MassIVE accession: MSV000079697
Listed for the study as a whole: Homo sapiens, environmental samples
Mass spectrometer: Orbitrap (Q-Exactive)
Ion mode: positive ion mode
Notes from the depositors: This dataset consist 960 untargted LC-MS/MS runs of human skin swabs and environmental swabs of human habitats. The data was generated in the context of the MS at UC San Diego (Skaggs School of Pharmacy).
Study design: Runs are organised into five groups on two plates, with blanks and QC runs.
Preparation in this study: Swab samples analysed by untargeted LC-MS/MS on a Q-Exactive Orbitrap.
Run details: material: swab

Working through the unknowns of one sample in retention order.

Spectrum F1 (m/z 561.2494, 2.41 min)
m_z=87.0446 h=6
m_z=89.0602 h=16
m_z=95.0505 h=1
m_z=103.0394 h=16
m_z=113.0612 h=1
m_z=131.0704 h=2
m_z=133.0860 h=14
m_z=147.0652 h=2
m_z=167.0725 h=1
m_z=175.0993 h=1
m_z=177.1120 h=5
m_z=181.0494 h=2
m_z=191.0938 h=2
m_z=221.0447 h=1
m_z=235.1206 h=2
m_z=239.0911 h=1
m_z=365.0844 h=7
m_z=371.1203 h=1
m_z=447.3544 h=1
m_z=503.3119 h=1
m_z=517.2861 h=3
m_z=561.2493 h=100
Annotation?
Fragments with one fitting formula: 103.0394 C4H7O3+, 89.0602 C4H9O2+, 87.0446 C4H7O2+. Possible markers: 89.0602 (polyethylene glycol unit).

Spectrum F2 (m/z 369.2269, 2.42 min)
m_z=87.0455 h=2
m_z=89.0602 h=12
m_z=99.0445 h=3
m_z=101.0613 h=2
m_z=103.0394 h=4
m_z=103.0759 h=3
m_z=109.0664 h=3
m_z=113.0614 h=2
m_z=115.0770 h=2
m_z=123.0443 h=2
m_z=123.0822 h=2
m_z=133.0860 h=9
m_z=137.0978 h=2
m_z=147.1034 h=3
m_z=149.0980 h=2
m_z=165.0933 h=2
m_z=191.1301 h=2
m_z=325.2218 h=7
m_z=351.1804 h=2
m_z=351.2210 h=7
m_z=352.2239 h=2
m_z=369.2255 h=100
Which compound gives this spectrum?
Best ion formula, uncertain: C18H34NaO6+. This scan alone may not settle the call.

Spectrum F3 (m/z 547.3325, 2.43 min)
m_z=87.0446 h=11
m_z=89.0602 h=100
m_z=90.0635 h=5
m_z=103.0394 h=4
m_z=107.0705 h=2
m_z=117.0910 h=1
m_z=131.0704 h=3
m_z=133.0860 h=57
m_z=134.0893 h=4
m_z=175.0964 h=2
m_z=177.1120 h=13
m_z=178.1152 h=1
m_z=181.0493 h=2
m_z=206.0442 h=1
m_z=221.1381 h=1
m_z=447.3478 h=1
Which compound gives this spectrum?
Likely dodecaethylene glycol, OCCOCCOCCOCCOCCOCCOCCOCCOCCOCCOCCOCCO (C24H50O13, [M+H]+).
Possible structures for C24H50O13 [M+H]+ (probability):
dodecaethylene glycol, OCCOCCOCCOCCOCCOCCOCCOCCOCCOCCOCCOCCO 0.84
none of these 0.16

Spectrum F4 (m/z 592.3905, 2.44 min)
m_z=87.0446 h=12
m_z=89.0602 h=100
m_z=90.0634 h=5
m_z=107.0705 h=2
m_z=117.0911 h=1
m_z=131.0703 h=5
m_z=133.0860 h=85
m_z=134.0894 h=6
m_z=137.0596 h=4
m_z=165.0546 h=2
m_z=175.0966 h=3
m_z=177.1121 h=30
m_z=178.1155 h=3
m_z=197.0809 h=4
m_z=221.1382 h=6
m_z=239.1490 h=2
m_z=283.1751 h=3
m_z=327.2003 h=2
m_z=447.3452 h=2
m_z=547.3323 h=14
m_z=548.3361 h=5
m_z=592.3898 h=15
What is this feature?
Mass differences fit C2H7N to 547.3323. Assigned ions: 547.3323 C24H51O13+, 177.1121 C8H17O4+, 89.0602 C4H9O2+. C26H58NO13+; most likely C26H54O13 as [M+NH4]+. No structure assigned.
Possible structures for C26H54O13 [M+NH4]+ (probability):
CCOCCOCCOCCOCCOCCOCCOCCOCCOCCOCCOCCOCCO 0.43
OCCOCCOCCOCCOCCOCCCCOCCOCCOCCOCCOCCOCCO 0.05
none of these 0.52

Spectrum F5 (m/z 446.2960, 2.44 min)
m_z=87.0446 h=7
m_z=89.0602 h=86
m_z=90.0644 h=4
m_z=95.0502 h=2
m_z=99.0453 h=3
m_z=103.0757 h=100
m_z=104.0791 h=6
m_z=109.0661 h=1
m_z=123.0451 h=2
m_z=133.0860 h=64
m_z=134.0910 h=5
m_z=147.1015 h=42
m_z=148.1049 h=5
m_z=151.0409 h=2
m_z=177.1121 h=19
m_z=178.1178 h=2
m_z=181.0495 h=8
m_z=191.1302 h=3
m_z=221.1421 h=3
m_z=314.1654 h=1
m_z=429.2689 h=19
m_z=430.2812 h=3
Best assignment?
Mass differences fit NH3 to 429.2689. Likely nonaethylene glycol monomethyl ether, COCCOCCOCCOCCOCCOCCOCCOCCOCCO (C19H40O10, [M+NH4]+). Likely class: Organooxygen compounds.
Possible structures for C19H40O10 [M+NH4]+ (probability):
nonaethylene glycol monomethyl ether, COCCOCCOCCOCCOCCOCCOCCOCCOCCO 0.73
none of these 0.27

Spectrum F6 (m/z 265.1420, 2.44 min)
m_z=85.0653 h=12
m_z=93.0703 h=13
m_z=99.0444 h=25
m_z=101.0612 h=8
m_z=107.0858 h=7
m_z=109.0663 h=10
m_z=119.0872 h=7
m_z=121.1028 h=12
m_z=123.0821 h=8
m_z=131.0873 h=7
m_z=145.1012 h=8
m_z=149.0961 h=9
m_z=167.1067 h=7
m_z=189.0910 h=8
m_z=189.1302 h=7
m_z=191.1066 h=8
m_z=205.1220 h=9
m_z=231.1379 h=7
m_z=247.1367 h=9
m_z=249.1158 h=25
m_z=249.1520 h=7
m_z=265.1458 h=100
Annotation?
Mass differences fit C2H4O2 to 205.1220. Fragments with one fitting formula: 99.0444 C5H7O2+, 93.0703 C7H9+, 85.0653 C5H9O+.

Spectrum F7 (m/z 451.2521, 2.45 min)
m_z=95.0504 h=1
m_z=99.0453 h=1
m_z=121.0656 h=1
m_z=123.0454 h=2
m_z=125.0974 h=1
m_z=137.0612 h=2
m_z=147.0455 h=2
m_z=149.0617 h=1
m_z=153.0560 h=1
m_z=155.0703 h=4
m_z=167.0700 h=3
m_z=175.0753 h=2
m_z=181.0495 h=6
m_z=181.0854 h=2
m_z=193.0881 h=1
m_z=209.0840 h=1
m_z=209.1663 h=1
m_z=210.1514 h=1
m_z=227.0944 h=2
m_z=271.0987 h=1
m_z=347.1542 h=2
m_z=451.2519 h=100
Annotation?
The ion is C19H40NaO10+. This ion alone may not settle the call.

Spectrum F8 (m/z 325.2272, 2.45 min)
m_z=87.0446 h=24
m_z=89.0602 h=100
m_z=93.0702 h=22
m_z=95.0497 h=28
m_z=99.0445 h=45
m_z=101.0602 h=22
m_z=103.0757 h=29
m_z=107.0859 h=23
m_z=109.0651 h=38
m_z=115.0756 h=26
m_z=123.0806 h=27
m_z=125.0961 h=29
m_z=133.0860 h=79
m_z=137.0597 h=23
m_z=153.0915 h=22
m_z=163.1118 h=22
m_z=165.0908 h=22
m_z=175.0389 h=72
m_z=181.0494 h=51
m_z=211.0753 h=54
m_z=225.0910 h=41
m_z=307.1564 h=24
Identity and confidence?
Fragments with one fitting formula: 109.0651 C7H9O+, 99.0445 C5H7O2+, 89.0602 C4H9O2+. Possible markers: 89.0602 (polyethylene glycol unit).
